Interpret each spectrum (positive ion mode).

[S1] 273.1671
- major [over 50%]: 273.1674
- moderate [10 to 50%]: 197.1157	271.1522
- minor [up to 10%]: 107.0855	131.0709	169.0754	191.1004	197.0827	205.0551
By mass alone: 107.0855 C8H11+. Observed at 2.8 min.

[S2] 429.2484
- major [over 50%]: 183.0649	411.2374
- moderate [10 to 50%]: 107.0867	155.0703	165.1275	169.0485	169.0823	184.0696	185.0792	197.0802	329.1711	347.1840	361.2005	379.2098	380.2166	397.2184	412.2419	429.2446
Precursor loses H2O to 411.2374. Observed at 2.8 min.

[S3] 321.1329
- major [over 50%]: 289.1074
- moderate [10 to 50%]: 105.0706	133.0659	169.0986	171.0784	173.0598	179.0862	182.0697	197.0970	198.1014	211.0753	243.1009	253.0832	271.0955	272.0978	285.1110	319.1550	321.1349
Precursor loses CH4O to 289.1074, 2 H2O to 285.1110. Ion C17H21O6+, likely [M+H]+ of C17H20O6; structure open. Observed at 2.9 min.

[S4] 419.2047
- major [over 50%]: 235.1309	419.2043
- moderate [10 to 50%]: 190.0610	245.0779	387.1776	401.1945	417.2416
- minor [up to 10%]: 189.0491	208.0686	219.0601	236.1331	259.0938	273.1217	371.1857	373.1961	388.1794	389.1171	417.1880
Precursor loses H2O to 401.1945, CH4O to 387.1776. Tentative composition C21H32NaO7+. This ion alone may not settle the call. Observed at 3.0 min.

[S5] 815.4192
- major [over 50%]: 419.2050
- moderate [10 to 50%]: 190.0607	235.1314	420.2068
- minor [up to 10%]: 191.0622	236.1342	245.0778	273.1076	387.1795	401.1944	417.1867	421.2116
Tentative composition C42H64NaO14+. This ion alone may not settle the call. Observed at 3.0 min.

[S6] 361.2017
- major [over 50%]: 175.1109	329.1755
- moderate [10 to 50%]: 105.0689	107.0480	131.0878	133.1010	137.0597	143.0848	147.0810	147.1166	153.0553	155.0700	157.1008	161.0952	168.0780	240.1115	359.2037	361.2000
Precursor loses CH4O to 329.1755. Ion C21H29O5+, likely [M+H]+ of C21H28O5; structure open. Observed at 3.0 min.

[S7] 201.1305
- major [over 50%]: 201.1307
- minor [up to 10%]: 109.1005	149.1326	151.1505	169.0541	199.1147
Tentative composition C11H21OS+. This scan alone may not settle the call. Observed at 3.1 min.

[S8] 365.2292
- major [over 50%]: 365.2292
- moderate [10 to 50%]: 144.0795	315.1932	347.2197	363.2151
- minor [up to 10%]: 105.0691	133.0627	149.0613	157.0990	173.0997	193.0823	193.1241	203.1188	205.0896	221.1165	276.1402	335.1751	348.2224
Precursor loses H2O to 347.2197. Tentative composition C19H34NaO5+. This ion alone may not settle the call. Observed at 3.2 min.

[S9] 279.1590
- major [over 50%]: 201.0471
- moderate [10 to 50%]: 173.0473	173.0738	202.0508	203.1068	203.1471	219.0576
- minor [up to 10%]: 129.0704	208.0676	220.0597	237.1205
The ion is C16H23O4+. This scan alone may not settle the call. Much of the strong signal is not assigned to this ion. Observed at 3.3 min.

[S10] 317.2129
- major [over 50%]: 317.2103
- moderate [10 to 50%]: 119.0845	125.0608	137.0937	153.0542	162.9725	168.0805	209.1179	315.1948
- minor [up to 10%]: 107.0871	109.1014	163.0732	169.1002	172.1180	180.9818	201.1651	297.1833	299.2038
Tentative composition C20H29O3+. Observed at 3.4 min.

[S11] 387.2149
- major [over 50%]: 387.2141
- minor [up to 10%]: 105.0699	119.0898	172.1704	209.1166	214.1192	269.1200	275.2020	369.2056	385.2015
Precursor loses H2O to 369.2056. Ion C21H32NaO5+, likely [M+Na]+ of C21H32O5; structure open. This scan alone may not settle the call. Observed at 3.4 min.
Possible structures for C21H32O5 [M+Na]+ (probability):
  Tetrahydrocortisone, CC12CCC(O)CC1CCC1C2C(=O)CC2(C)C1CCC2(O)C(=O)CO (35%)
  none of these (65%)

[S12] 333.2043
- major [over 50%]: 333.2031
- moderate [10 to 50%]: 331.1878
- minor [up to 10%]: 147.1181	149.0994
Tentative composition C18H30NaO4+. Observed at 3.6 min.

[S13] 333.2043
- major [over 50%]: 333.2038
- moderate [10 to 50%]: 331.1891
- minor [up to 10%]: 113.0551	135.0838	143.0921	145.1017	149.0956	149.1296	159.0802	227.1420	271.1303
Tentative composition C18H30NaO4+. This scan alone may not settle the call. Observed at 3.6 min.

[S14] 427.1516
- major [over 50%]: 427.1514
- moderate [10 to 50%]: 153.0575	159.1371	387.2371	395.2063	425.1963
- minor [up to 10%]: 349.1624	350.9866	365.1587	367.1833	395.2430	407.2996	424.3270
The ion is C22H28KO6+. This ion alone may not settle the call. Observed at 3.6 min.

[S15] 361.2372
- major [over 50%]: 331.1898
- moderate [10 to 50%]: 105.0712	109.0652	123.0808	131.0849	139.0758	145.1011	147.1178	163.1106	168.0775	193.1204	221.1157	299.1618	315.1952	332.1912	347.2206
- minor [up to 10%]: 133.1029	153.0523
Precursor loses C2H6O to 315.1952. Ion C22H33O4+, likely [M+H]+ of C22H32O4; structure open. Observed at 3.6 min.

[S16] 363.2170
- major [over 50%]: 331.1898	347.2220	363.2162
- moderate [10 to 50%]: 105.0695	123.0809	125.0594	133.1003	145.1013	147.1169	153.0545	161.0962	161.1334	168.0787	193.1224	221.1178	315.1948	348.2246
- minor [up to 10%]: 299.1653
Precursor loses CH4O to 331.1898. The ion is C21H31O5+. Observed at 3.6 min.

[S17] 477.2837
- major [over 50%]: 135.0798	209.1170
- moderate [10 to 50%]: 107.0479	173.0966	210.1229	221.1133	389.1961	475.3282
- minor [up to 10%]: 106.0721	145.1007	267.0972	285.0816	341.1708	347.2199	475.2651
[M+H]+ of C27H40O7; best candidate, uncertain: CCCCOCCOCC(O)COc1ccc(C(C)(C)c2ccc(OCC(O)CO)cc2)cc1. Likely class: Benzene and substituted derivatives. Observed at 3.7 min.
Possible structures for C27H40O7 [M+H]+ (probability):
  CCCCOCCOCC(O)COc1ccc(C(C)(C)c2ccc(OCC(O)CO)cc2)cc1 (70%)
  none of these (30%)

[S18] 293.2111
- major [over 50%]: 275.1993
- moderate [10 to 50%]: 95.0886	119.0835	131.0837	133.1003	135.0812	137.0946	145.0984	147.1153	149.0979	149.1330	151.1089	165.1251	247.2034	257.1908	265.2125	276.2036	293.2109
Precursor loses H2O to 275.1993, 2 H2O to 257.1908. The ion is C18H29O3+. Observed at 3.7 min.

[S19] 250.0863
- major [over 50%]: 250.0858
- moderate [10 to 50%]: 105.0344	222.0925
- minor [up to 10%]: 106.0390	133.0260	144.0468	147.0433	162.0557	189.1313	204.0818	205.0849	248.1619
Likely 2-phenyliminonaphthalene-1,4-dione, O=C1CC(=Nc2ccccc2)C(=O)c2ccccc21 (C16H11NO2, [M+H]+). Observed at 3.8 min.
Possible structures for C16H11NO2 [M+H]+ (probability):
  2-phenyliminonaphthalene-1,4-dione, O=C1CC(=Nc2ccccc2)C(=O)c2ccccc21 (71%)
  2-Anilino-1,4-naphthoquinone, O=C1C=C(Nc2ccccc2)C(=O)c2ccccc21 (4%)
  none of these (25%)

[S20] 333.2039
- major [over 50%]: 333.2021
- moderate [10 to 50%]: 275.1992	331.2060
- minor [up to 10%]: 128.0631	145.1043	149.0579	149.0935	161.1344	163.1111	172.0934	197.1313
Tentative composition C18H30NaO4+. Observed at 3.9 min.

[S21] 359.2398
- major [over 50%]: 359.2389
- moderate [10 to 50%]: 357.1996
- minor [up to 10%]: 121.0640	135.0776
Tentative composition C17H36NaO6+. This ion alone may not settle the call. Observed at 4.1 min.

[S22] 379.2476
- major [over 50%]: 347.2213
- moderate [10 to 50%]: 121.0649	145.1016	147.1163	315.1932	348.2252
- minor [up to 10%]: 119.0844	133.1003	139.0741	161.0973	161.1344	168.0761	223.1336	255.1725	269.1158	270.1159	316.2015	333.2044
Precursor loses CH4O to 347.2213. Ion C22H35O5+, likely [M+H]+ of C22H34O5; structure open. Observed at 4.1 min.

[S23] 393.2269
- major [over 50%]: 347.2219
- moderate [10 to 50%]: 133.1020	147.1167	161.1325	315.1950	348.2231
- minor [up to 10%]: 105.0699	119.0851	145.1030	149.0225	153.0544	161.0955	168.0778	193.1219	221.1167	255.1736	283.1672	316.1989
Precursor loses CH2O2 to 347.2219. Ion C22H33O6+, likely [M+H]+ of C22H32O6; structure open. Observed at 4.1 min.

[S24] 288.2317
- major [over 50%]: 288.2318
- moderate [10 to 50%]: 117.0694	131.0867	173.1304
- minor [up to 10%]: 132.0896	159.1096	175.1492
The ion is C19H30NO+. This scan alone may not settle the call. Observed at 4.3 min.

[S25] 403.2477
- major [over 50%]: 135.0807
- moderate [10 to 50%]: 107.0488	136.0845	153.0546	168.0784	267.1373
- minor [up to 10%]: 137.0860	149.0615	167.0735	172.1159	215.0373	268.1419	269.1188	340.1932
Tentative composition C24H35O5+. Observed at 4.4 min.

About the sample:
Organism or sample type: Cyanobacteria
MS platform: maXis
Data set: Cyanobacteria Plate 32 33 34
Keywords: cyanobacterial extracts
Accession: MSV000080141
